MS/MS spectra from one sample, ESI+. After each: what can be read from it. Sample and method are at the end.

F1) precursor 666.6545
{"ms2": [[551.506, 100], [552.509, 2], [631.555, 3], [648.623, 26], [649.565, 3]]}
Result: Formula candidates: C46H84NO+ 0.75. If right, neutral C46H80O, [M+NH4]+. Observed at 491 s.

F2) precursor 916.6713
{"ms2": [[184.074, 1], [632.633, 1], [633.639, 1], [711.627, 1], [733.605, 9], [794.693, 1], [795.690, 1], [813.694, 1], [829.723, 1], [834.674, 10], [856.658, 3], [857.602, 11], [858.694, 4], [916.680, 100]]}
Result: Likely the lipid PC 44:4 (C52H96NO8P, [M+Na]+). Observed at 500 s.
Peak assignments: 916.680 = C52H96NNaO8P+ (precursor); 857.602 = C49H87NaO8P+ loss of C3H9N

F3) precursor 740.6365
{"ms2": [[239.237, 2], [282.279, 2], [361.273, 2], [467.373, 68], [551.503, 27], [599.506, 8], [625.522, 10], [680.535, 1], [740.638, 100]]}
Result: Ion formula probably C44H86NO7+. Observed at 501 s.
Peak assignments: 740.638 = C44H86NO7+ (precursor); 551.503 = C35H67O4+; 467.373 = C28H51O5+

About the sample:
Source: Mus musculus
Genotype: RAGE knockout
Treatment: BSA (control)
Method: QTOF positive mode
Material: macrophages
Study: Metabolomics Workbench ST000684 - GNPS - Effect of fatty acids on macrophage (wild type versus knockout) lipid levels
